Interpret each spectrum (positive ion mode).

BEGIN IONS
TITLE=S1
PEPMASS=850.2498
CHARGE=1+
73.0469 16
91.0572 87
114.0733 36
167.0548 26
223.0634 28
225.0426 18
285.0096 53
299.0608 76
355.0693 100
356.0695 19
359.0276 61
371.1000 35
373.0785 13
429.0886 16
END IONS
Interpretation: Reads as siloxane background ion. It comes off at 623 s.

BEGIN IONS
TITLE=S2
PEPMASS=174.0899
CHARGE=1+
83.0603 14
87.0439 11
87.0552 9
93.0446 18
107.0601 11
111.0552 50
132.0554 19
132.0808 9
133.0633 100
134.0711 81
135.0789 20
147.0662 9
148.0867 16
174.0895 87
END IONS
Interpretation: Low-mass fragments fit 147.0662 C7H7N4+, 134.0711 C7H8N3+, 132.0808 C9H10N+, 132.0554 C7H6N3+, 107.0601 C6H7N2+. It comes off at 623 s.

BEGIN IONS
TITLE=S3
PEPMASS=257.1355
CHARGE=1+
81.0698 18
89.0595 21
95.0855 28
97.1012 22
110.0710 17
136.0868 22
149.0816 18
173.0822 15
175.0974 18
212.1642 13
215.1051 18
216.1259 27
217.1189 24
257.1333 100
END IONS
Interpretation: Low-mass fragments fit 136.0868 C7H10N3+, 110.0710 C5H8N3+, 97.1012 C7H13+, 95.0855 C7H11+, 89.0595 C4H9O2+, 81.0698 C6H9+. Commonly read as 110.0710 (histidine immonium), 89.0595 (polyethylene glycol unit), though other structures fit. It comes off at 623 s.

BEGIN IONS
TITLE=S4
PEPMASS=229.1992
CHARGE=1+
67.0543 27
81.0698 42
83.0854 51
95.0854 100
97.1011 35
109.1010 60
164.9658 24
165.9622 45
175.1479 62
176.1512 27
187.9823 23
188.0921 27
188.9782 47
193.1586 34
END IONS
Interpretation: Ion formula C13H26NO2+; adduct and structure open. What was isolated is the M+1 isotope of that ion. It comes off at 625 s.

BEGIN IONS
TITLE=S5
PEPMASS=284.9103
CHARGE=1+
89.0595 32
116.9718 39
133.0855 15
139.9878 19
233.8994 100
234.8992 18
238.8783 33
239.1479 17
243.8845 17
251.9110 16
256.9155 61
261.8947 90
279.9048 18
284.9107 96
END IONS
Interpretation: Reads as inorganic or metal-containing ion. It comes off at 625 s.

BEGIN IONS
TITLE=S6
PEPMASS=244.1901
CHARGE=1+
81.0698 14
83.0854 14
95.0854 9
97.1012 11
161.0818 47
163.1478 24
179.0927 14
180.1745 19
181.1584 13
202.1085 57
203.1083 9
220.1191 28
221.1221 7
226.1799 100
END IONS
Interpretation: Ion C13H26NO3+, likely [M+H]+ of C13H25NO3; structure open. It comes off at 627 s.
Chance of each structure for C13H25NO3 [M+H]+: 13-amino-13-oxotridecanoic acid, NC(=O)CCCCCCCCCCCC(=O)O (in silico) (13%); 12-formamidododecanoic acid, O=CNCCCCCCCCCCCC(=O)O (3%); other (84%)
Annotated peaks: m/z 81.0698 C6H9+ loss of C7H17NO3; m/z 83.0854 C6H11+ loss of C7H15NO3; m/z 95.0854 C7H11+ loss of C6H15NO3; m/z 97.1012 C7H13+ loss of C6H13NO3; m/z 163.1478 C12H19+ loss of CH7NO3; m/z 180.1745 C12H22N+ loss of CH2O2 + H2O; m/z 181.1584 C12H21O+ loss of CH5NO2; m/z 226.1799 C13H24NO2+ loss of H2O

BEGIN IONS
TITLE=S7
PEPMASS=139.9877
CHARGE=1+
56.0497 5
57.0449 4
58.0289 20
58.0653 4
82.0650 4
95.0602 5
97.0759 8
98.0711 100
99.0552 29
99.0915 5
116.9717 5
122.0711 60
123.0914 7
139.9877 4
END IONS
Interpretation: No annotation. It comes off at 627 s.

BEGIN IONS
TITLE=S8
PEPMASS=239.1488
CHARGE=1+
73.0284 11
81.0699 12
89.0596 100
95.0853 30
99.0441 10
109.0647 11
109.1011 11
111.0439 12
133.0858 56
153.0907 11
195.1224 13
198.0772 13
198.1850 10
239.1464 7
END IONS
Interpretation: [M+H]+ of C10H22O6; a weak lead is pentaethylene glycol, OCCOCCOCCOCCOCCO or something close to it. A better scan would help confirm this. It comes off at 627 s.
Chance of each structure for C10H22O6 [M+H]+: pentaethylene glycol, OCCOCCOCCOCCOCCO (27%); other (73%)
Annotated peaks: m/z 73.0284 C3H5O2+ loss of C7H18O4; m/z 81.0699 C6H9+ loss of C4H14O6; m/z 89.0596 C4H9O2+ loss of C6H14O4; m/z 95.0853 C7H11+ loss of C3H12O6; m/z 99.0441 C5H7O2+ loss of C5H16O4; m/z 109.0647 C7H9O+ loss of C3H14O5; m/z 109.1011 C8H13+ loss of C2H10O6; m/z 111.0439 C6H7O2+ loss of C4H16O4; m/z 133.0858 C6H13O3+ loss of C4H10O3; m/z 153.0907 C9H13O2+ loss of CH10O4; m/z 195.1224 C8H19O5+ loss of C2H4O; m/z 239.1464 C10H23O6+ precursor

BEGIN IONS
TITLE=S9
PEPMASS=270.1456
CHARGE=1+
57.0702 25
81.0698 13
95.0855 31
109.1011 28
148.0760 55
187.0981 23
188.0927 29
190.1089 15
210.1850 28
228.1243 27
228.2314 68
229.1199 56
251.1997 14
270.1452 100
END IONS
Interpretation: Low-mass fragments fit 109.1011 C8H13+, 95.0855 C7H11+, 81.0698 C6H9+, 57.0702 C4H9+. It comes off at 628 s.

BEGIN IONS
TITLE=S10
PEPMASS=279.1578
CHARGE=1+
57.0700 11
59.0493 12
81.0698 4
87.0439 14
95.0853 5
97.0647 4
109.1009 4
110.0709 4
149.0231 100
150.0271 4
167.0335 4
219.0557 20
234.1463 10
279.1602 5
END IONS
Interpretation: Ion C16H23O4+, likely [M+H]+ of C16H22O4; structure open. Likely class: Benzene and substituted derivatives. It comes off at 628 s.
Chance of each structure for C16H22O4 [M+H]+: Dibutyl phthalate, CCCCOC(=O)c1ccccc1C(=O)OCCCC (20%); MEHP, CCCCC(CC)COC(=O)c1ccccc1C(=O)O (11%); Diisobutyl phthalate, CC(C)COC(=O)c1ccccc1C(=O)OCC(C)C (10%); Octyl hydrogen phthalate, CCCCCCCCOC(=O)c1ccccc1C(=O)O (4%); other (55%)
Annotated peaks: m/z 57.0700 C4H9+; m/z 59.0493 C3H7O+; m/z 87.0439 C4H7O2+ loss of C12H16O2; m/z 95.0853 C7H11+ loss of C9H12O4; m/z 149.0231 C8H5O3+ loss of C8H18O; m/z 167.0335 C8H7O4+ loss of C8H16; m/z 279.1602 C16H23O4+ precursor

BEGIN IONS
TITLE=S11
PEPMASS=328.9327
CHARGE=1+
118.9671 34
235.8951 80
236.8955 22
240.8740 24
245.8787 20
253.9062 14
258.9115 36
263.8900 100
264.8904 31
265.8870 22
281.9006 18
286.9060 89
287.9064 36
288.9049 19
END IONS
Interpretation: Reads as inorganic or metal-containing ion. It comes off at 633 s.

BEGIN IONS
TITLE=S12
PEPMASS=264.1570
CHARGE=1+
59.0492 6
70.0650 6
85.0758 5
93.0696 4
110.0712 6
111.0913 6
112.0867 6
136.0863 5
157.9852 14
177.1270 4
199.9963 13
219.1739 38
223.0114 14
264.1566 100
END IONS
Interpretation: Low-mass fragments fit 112.0867 C5H10N3+, 111.0913 C6H11N2+, 93.0696 C7H9+, 85.0758 C4H9N2+, 70.0650 C4H8N+, 59.0492 C3H7O+. It comes off at 635 s.

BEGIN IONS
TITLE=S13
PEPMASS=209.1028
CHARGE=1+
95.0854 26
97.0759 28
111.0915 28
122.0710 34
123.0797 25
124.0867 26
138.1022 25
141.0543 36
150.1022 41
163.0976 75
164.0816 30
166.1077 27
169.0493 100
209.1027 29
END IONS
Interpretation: Ion C9H13N4O2+, likely [M+H]+ of C9H12N4O2; structure open. A better scan would help confirm this. It comes off at 636 s.
Annotated peaks: m/z 95.0854 C7H11+ loss of C2H2N4O2; m/z 97.0759 C5H9N2+ loss of C4H4N2O2; m/z 111.0915 C6H11N2+ loss of C3H2N2O2; m/z 122.0710 C6H8N3+ loss of C3H5NO2; m/z 124.0867 C6H10N3+ loss of C3H3NO2; m/z 138.1022 C7H12N3+ loss of C2HNO2; m/z 150.1022 C8H12N3+ loss of CHNO2; m/z 163.0976 C8H11N4+ loss of CH2O2; m/z 164.0816 C8H10N3O+ loss of CH3NO; m/z 209.1027 C9H13N4O2+ precursor

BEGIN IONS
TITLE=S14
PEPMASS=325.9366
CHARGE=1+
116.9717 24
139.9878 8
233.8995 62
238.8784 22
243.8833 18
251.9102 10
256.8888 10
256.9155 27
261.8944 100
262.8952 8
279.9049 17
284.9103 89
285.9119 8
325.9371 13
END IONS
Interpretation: Reads as inorganic or metal-containing ion. It comes off at 637 s.

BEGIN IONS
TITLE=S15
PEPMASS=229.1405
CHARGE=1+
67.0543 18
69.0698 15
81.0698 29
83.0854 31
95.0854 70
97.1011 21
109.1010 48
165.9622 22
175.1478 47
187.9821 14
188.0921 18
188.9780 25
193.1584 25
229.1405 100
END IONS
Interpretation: Unknown. It comes off at 637 s.

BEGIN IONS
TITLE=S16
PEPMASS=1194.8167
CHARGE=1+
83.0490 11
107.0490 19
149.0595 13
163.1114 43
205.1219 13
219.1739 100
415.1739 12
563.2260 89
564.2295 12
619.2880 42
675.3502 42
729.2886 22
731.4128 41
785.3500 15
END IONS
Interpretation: [M+NH4]+ of C73H108O12, probably Antioxidant 1010, CC(C)(C)c1cc(CCC(=O)OCC(COC(=O)CCc2cc(C(C)(C)C)c(O)c(C(C)(C)C)c2)(COC(=O)CCc2cc(C(C)(C)C)c(O)c(C(C)(C)C)c2)COC(=O)CCc2cc(C(C)(C)C)c(O)c(C(C)(C)C)c2)cc(C(C)(C)C)c1O. It comes off at 637 s.
Chance of each structure for C73H108O12 [M+NH4]+: Antioxidant 1010, CC(C)(C)c1cc(CCC(=O)OCC(COC(=O)CCc2cc(C(C)(C)C)c(O)c(C(C)(C)C)c2)(COC(=O)CCc2cc(C(C)(C)C)c(O)c(C(C)(C)C)c2)COC(=O)CCc2cc(C(C)(C)C)c(O)c(C(C)(C)C)c2)cc(C(C)(C)C)c1O (84%); other (16%)
Annotated peaks: m/z 83.0490 C5H7O+; m/z 107.0490 C7H7O+ hydroxybenzyl; m/z 149.0595 C9H9O2+; m/z 163.1114 C11H15O+; m/z 205.1219 C13H17O2+; m/z 219.1739 C15H23O+ from *Cc1cc(C(C)(C)C)c(O)c(C(C)(C)C)c1; m/z 415.1739 C23H27O7+; m/z 675.3502 C40H51O9+; m/z 729.2886 C41H45O12+; m/z 731.4128 C44H59O9+; m/z 785.3500 C45H53O12+

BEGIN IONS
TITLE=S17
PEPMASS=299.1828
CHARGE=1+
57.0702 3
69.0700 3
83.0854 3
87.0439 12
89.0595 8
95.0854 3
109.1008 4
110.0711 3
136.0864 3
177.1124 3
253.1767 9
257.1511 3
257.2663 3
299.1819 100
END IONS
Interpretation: Ion formula probably C14H28NaO5+. This ion alone may not settle the call. It comes off at 638 s.
Annotated peaks: m/z 57.0702 C4H9+; m/z 69.0700 C5H9+; m/z 83.0854 C6H11+; m/z 87.0439 C4H7O2+; m/z 89.0595 C4H9O2+; m/z 95.0854 C7H11+; m/z 109.1008 C8H13+ loss of C6H15NaO5; m/z 177.1124 C8H17O4+ loss of C6H11NaO; m/z 253.1767 C13H26NaO3+ loss of CH2O2; m/z 299.1819 C14H28NaO5+ precursor

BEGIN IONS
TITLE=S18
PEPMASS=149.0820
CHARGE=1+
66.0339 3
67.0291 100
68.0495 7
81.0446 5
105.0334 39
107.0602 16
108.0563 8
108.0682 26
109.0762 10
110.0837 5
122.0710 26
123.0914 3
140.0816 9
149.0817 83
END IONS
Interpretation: Ion C7H9N4+, likely [M+H]+ of C7H8N4; structure open. It comes off at 638 s.
Chance of each structure for C7H8N4 [M+H]+: (4,6-Dimethylpyrimidin-2-yl)cyanamide, Cc1cc(C)nc(NC#N)n1 (9%); (2,6-dimethylpyrimidin-4-yl)cyanamide, Cc1cc(NC#N)nc(C)n1 (9%); 5,7-dimethyl-[1,2,4]triazolo[1,5-a]pyrimidine, Cc1cc(C)n2ncnc2n1 (6%); other (76%)
Annotated peaks: m/z 67.0291 C3H3N2+ loss of C4H6N2; m/z 68.0495 C4H6N+ loss of C3H3N3; m/z 81.0446 C4H5N2+ loss of C3H4N2; m/z 107.0602 C6H7N2+ loss of CH2N2; m/z 108.0563 C5H6N3+ loss of C2H3N; m/z 108.0682 C6H8N2+•; m/z 109.0762 C6H9N2+ loss of CN2; m/z 122.0710 C6H8N3+ loss of HCN; m/z 149.0817 C7H9N4+ precursor

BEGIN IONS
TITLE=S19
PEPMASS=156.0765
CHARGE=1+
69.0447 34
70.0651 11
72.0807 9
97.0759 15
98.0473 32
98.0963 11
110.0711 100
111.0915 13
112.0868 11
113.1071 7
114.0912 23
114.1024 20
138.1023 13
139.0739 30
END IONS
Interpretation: [M+H]+ of C6H9N3O2, probably histidine, NC(Cc1c[nH]cn1)C(=O)O. It comes off at 639 s.
Chance of each structure for C6H9N3O2 [M+H]+: histidine, NC(Cc1c[nH]cn1)C(=O)O (75%); other (25%)
Annotated peaks: m/z 69.0447 C3H5N2+ loss of C3H5NO2; m/z 70.0651 C4H8N+ loss of C2H2N2O2; m/z 72.0807 C4H10N+ loss of C2N2O2; m/z 97.0759 C5H9N2+ loss of CHNO2; m/z 110.0711 C5H8N3+ histidine immonium; m/z 112.0868 C5H10N3+ loss of CO2; m/z 139.0739 C6H9N3O+•

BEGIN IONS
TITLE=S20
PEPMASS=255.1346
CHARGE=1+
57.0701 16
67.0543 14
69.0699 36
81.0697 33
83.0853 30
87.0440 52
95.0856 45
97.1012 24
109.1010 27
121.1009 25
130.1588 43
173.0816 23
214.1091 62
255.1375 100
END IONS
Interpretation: Low-mass fragments fit 109.1010 C8H13+, 97.1012 C7H13+, 95.0856 C7H11+, 87.0440 C4H7O2+, 83.0853 C6H11+, 81.0697 C6H9+, 69.0699 C5H9+, 67.0543 C5H7+, 57.0701 C4H9+. It comes off at 640 s.

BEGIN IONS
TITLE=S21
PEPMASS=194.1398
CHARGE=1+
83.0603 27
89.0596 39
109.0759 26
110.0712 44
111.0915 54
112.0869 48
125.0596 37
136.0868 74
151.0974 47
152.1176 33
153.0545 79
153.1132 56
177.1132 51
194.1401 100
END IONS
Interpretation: Ion formula probably C9H16N5+. It comes off at 640 s.
Annotated peaks: m/z 83.0603 C4H7N2+ loss of C5H9N3; m/z 109.0759 C6H9N2+ loss of C3H7N3; m/z 110.0712 C5H8N3+ loss of C4H8N2; m/z 111.0915 C6H11N2+ loss of C3H5N3; m/z 112.0869 C5H10N3+ loss of C4H6N2; m/z 136.0868 C7H10N3+ loss of C2H6N2; m/z 151.0974 C7H11N4+ loss of C2H5N; m/z 152.1176 C8H14N3+ loss of CH2N2; m/z 153.1132 C7H13N4+ loss of C2H3N; m/z 194.1401 C9H16N5+ precursor

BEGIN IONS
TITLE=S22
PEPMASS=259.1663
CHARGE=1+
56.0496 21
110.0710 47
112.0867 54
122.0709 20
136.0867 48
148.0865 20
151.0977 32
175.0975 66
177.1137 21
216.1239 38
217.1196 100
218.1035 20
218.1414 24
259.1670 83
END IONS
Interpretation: Ion formula probably C13H19N6+. This ion alone may not settle the call. It comes off at 640 s.
Annotated peaks: m/z 56.0496 C3H6N+; m/z 110.0710 C5H8N3+ loss of C8H11N3; m/z 112.0867 C5H10N3+ loss of C8H9N3; m/z 122.0709 C6H8N3+ loss of C7H11N3; m/z 136.0867 C7H10N3+ loss of C6H9N3; m/z 148.0865 C8H10N3+ loss of C5H9N3; m/z 151.0977 C7H11N4+ loss of C6H8N2; m/z 175.0975 C9H11N4+ loss of C4H8N2; m/z 216.1239 C11H14N5+ loss of C2H5N; m/z 217.1196 C10H13N6+ loss of C3H6; m/z 259.1670 C13H19N6+ precursor

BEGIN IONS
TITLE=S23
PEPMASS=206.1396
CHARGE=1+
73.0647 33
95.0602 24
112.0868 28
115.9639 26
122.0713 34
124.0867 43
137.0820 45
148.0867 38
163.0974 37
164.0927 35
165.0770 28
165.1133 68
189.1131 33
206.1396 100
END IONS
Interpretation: Ion formula probably C10H16N5+. It comes off at 641 s.
Annotated peaks: m/z 95.0602 C5H7N2+ loss of C5H9N3; m/z 112.0868 C5H10N3+ loss of C5H6N2; m/z 122.0713 C6H8N3+ loss of C4H8N2; m/z 124.0867 C6H10N3+ loss of C4H6N2; m/z 137.0820 C6H9N4+ loss of C4H7N; m/z 148.0867 C8H10N3+ loss of C2H6N2; m/z 163.0974 C8H11N4+ loss of C2H5N; m/z 164.0927 C7H10N5+ loss of C3H6; m/z 165.1133 C8H13N4+ loss of C2H3N; m/z 189.1131 C10H13N4+ loss of NH3; m/z 206.1396 C10H16N5+ precursor

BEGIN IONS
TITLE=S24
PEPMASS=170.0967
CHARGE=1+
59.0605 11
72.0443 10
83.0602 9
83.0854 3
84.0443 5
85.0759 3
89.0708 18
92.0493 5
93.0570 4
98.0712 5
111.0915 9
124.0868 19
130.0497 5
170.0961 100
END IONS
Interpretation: Ion formula probably C12H12N+. It comes off at 641 s.

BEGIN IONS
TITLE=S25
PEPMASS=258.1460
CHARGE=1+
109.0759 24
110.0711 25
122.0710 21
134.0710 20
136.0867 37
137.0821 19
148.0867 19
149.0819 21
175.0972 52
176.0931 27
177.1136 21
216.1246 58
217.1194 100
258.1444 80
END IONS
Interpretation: Ion formula probably C12H16N7+. This ion alone may not settle the call. It comes off at 641 s.
Annotated peaks: m/z 109.0759 C6H9N2+ loss of C6H7N5; m/z 110.0711 C5H8N3+ loss of C7H8N4; m/z 122.0710 C6H8N3+ loss of C6H8N4; m/z 134.0710 C7H8N3+ loss of C5H8N4; m/z 136.0867 C7H10N3+ loss of C5H6N4; m/z 137.0821 C6H9N4+ loss of C6H7N3; m/z 148.0867 C8H10N3+ loss of C4H6N4; m/z 149.0819 C7H9N4+ loss of C5H7N3; m/z 175.0972 C9H11N4+ loss of C3H5N3; m/z 176.0931 C8H10N5+ loss of C4H6N2; m/z 216.1246 C11H14N5+ loss of CH2N2; m/z 217.1194 C10H13N6+ loss of C2H3N; m/z 258.1444 C12H16N7+ precursor

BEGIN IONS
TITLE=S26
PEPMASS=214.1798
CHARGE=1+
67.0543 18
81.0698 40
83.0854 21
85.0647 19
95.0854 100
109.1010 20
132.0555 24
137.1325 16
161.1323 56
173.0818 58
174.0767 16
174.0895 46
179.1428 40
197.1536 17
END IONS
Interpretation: Ion C12H24NO2+, likely [M+NH4]+ of C12H20O2; structure open. It comes off at 642 s.
Annotated peaks: m/z 67.0543 C5H7+ loss of C7H17NO2; m/z 81.0698 C6H9+ loss of C6H15NO2; m/z 83.0854 C6H11+ loss of C6H13NO2; m/z 85.0647 C5H9O+ loss of C7H15NO; m/z 95.0854 C7H11+ loss of C5H13NO2; m/z 109.1010 C8H13+ loss of C4H11NO2; m/z 137.1325 C10H17+ loss of C2H7NO2; m/z 161.1323 C12H17+ loss of 2 H2O + NH3; m/z 179.1428 C12H19O+ loss of H2O + NH3; m/z 197.1536 C12H21O2+ loss of NH3

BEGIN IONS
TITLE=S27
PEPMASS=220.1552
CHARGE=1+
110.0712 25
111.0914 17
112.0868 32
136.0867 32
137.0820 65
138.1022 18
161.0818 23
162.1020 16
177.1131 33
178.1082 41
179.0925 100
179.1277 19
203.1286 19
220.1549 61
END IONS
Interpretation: Ion formula probably C11H18N5+. It comes off at 643 s.
Annotated peaks: m/z 110.0712 C5H8N3+ loss of C6H10N2; m/z 111.0914 C6H11N2+ loss of C5H7N3; m/z 112.0868 C5H10N3+ loss of C6H8N2; m/z 136.0867 C7H10N3+ loss of C4H8N2; m/z 137.0820 C6H9N4+ loss of C5H9N; m/z 138.1022 C7H12N3+ loss of C4H6N2; m/z 161.0818 C8H9N4+ loss of C3H9N; m/z 162.1020 C9H12N3+ loss of C2H6N2; m/z 178.1082 C8H12N5+ loss of C3H6; m/z 203.1286 C11H15N4+ loss of NH3; m/z 220.1549 C11H18N5+ precursor

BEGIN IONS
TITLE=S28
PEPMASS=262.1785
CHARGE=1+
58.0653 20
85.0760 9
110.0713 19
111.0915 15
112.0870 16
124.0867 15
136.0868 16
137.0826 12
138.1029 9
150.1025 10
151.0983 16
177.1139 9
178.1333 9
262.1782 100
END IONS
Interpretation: Low-mass fragments fit 112.0870 C5H10N3+, 111.0915 C6H11N2+, 85.0760 C4H9N2+, 58.0653 C3H8N+. Ranked ion formulas (unconfirmed): C11H25ClN5+ (72% of fragment height). It comes off at 644 s.

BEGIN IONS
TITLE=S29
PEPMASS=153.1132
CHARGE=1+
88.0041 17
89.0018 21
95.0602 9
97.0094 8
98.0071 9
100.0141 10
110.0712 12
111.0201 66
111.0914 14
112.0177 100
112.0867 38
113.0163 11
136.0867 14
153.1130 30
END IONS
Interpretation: Ion formula C7H13N4+; adduct and structure open. A better scan would help confirm this. Some main peaks are unassigned, so the spectrum may be mixed. It comes off at 646 s.

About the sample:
Source given for the study: built environment
Instrument: Q Exactive
Preparation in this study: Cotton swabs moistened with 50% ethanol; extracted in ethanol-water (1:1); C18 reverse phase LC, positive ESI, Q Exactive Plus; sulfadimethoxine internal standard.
Method: C18 positive ESI Q Exactive Plus
Extract: 50% ethanol
Data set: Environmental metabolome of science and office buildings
